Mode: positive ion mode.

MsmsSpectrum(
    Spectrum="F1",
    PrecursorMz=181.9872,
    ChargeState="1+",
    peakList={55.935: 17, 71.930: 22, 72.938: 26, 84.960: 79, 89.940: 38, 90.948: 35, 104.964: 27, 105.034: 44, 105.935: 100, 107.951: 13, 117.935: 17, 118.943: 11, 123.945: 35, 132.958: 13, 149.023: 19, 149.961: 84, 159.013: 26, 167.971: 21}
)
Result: Reads as inorganic or metal-containing ion. Confidence 0.80. Elutes at 1275 s.

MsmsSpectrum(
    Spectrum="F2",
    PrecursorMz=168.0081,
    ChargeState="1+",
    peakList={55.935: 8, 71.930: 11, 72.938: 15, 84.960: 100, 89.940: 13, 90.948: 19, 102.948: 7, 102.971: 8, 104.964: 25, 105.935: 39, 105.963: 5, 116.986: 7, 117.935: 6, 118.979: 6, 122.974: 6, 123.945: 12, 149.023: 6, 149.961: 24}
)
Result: Reads as inorganic or metal-containing ion. Confidence 0.80. Elutes at 1273 s.

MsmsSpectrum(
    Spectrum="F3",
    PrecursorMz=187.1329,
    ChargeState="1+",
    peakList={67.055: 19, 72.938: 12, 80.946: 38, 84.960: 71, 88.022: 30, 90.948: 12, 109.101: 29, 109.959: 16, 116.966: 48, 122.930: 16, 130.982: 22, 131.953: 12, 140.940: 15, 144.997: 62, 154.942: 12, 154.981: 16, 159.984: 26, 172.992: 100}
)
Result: Tentative composition C10H19O3+. The call may need more than this one scan. Much of the strong signal is not assigned to this ion. Elutes at 1267 s.

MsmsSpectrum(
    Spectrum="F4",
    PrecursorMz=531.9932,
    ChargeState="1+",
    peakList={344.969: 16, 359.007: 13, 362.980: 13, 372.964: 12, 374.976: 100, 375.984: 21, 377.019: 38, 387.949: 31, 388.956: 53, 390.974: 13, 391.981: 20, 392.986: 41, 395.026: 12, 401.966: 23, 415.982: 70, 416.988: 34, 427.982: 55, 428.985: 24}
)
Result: Reads as inorganic or metal-containing ion. Confidence 0.80. Elutes at 1270 s.

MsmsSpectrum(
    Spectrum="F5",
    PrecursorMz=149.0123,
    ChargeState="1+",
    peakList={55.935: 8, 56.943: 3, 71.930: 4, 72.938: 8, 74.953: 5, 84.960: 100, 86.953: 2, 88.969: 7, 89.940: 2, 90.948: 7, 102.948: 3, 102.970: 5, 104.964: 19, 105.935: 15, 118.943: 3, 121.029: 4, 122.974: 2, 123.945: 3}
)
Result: Reads as inorganic or metal-containing ion. Confidence 0.80. Elutes at 1273 s.

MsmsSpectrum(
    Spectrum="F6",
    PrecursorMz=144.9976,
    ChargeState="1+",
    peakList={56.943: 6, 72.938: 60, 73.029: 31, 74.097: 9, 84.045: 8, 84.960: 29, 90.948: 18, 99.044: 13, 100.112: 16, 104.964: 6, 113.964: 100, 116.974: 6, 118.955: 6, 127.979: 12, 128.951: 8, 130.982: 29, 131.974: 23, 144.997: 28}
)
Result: Reads as inorganic or metal-containing ion. Confidence 0.80. Elutes at 1270 s.

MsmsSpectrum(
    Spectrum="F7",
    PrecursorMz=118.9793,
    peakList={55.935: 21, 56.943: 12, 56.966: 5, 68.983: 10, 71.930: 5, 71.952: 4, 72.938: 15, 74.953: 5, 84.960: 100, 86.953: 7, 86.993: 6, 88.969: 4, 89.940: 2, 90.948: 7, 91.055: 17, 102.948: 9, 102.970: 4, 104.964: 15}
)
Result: Reads as inorganic or metal-containing ion. Confidence 0.80. Elutes at 1272 s.

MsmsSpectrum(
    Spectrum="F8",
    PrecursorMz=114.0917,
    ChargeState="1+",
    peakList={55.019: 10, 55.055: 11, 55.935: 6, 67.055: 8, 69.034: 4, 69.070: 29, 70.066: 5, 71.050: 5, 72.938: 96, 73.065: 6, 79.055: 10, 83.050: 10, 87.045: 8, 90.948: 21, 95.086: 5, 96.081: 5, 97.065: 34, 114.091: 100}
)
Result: The ion is C6H12NO+. Elutes at 1267 s.

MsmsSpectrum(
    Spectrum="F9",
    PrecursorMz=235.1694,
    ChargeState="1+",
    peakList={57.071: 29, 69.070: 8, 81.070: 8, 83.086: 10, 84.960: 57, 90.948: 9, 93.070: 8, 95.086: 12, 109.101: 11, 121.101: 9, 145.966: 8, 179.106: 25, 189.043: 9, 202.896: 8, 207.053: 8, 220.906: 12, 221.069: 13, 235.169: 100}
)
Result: The ion is C15H23O2+. Elutes at 1279 s.

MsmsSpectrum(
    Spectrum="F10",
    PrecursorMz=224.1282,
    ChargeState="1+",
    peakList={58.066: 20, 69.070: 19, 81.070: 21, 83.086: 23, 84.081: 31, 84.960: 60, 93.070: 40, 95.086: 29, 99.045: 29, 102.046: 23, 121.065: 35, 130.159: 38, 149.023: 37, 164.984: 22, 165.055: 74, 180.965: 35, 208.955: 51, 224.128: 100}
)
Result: Tentative composition C12H18NO3+. Confidence 0.83. Elutes at 1269 s.
Assigned peaks: 224.128 C12H18NO3+ precursor; 165.055 C9H9O3+ loss of C3H9N; 121.065 C8H9O+; 102.046 C8H6+•; 99.045 C5H7O2+; 95.086 C7H11+; 93.070 C7H9+; 83.086 C6H11+; 81.070 C6H9+; 69.070 C5H9+

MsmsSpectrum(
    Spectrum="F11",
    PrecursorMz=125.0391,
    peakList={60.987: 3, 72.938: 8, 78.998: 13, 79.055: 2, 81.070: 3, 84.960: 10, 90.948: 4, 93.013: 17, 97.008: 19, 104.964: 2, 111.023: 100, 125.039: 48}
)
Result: Neutral losses: C2H4 to 97.008, CH4O to 93.013, C2H6O to 78.998. No confident formula. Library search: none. Elutes at 1273 s.

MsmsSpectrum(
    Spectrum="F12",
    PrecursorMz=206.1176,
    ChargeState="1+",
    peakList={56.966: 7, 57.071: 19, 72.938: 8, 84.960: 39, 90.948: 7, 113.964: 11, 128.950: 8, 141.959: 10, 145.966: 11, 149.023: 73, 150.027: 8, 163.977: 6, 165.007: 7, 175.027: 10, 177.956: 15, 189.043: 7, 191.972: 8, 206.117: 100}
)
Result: Tentative composition C12H16NO2+. Another ion of the same compound would help confirm this. Much of the strong signal is not assigned to this ion. Elutes at 1267 s.

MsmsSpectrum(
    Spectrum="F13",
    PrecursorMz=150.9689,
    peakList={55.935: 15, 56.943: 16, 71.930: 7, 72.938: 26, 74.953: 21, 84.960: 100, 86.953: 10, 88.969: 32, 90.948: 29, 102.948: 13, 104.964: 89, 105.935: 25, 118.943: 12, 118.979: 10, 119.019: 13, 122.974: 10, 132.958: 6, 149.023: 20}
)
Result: Reads as inorganic or metal-containing ion. Confidence 0.80. Elutes at 1276 s.

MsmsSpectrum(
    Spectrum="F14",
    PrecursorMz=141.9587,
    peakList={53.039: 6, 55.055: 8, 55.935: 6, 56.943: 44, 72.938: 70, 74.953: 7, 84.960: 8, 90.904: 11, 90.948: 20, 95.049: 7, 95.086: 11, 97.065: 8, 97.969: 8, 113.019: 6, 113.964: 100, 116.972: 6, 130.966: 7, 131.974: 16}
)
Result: Reads as inorganic or metal-containing ion. Confidence 0.80. Elutes at 1272 s.

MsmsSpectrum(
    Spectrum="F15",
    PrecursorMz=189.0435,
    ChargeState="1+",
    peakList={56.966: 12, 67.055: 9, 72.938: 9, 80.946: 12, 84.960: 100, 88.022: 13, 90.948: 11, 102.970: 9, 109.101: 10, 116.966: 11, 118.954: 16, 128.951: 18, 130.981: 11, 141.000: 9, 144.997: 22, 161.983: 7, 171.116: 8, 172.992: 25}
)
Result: No confident formula. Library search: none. Elutes at 1270 s.

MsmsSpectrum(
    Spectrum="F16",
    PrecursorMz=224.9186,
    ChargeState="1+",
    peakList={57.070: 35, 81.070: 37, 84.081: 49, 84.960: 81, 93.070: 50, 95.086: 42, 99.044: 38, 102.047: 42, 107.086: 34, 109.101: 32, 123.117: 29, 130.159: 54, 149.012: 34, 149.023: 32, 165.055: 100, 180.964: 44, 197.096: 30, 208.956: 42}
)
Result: No confident formula. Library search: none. Elutes at 1268 s.

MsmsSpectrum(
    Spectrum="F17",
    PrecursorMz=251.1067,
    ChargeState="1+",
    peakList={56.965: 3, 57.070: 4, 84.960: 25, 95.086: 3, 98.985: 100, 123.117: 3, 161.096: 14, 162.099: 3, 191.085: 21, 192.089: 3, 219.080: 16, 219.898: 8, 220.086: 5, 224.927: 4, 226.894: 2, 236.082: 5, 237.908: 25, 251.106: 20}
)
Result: Tentative composition C17H15O2+. Much of the strong signal is not assigned to this ion. Elutes at 1280 s.

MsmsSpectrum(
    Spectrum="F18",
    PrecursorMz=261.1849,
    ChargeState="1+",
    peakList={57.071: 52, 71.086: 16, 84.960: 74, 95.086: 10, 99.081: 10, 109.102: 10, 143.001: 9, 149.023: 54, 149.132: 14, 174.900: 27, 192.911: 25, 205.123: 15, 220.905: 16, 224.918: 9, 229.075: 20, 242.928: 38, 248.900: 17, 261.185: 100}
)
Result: Tentative composition C17H25O2+. The call may need more than this one scan. Elutes at 1271 s.

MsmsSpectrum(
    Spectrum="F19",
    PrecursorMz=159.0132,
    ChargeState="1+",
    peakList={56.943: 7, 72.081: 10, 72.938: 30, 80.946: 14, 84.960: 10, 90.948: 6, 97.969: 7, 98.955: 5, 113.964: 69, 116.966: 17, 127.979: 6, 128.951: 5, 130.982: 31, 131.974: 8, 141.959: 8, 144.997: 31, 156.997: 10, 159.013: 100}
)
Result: Reads as inorganic or metal-containing ion. Confidence 0.80. Elutes at 1276 s.

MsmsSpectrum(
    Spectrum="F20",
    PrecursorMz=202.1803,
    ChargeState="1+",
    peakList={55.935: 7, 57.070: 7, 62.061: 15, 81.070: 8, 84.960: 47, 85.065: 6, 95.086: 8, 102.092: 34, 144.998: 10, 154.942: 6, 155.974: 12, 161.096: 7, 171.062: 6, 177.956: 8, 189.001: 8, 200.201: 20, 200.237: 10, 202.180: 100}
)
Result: Tentative composition C11H24NO2+. Elutes at 1280 s.

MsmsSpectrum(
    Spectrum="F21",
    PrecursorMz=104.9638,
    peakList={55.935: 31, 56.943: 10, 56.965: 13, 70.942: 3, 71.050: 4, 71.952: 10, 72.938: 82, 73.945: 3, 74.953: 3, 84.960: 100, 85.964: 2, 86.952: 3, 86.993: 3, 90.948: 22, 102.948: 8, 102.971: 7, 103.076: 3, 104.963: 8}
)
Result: Reads as inorganic or metal-containing ion. Confidence 0.80. Elutes at 1275 s.

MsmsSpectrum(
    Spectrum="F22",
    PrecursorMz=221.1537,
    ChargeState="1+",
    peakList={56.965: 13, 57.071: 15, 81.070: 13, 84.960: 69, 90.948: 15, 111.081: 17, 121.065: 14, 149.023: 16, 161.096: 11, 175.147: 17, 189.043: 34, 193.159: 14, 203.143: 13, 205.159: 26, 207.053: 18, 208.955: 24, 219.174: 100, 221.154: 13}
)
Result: The ion is C14H21O2+. Much of the strong signal is not assigned to this ion. Elutes at 1274 s.

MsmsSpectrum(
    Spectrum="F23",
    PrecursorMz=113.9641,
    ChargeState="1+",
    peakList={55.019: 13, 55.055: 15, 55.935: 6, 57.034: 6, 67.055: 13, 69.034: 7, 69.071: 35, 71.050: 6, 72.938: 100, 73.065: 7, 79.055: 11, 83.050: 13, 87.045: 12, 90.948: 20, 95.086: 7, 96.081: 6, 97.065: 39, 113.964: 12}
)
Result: Likely iron adduct ion: FeC2H4NO+. Confidence 0.95. Elutes at 1277 s.

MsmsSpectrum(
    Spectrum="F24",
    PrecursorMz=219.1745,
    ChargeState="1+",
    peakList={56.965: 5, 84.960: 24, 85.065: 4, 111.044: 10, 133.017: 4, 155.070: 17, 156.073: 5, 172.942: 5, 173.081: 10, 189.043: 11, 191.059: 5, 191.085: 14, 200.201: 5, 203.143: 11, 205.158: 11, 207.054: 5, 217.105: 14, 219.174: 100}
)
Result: The ion is C15H23O+. Elutes at 1278 s.

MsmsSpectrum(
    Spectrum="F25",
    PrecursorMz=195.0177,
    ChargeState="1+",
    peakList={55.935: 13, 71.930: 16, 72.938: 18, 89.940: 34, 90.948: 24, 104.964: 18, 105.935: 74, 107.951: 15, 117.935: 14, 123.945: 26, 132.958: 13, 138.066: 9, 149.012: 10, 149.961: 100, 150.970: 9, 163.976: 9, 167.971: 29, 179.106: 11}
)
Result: Reads as inorganic or metal-containing ion. Confidence 0.80. Elutes at 1279 s.

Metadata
Organism: Nelumbo nucifera
Instrument: Q Exactive
Study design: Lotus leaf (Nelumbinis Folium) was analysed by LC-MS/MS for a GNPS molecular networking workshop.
Material: leaf
Method: Q Exactive
Data set: Workshop molecular network
Repository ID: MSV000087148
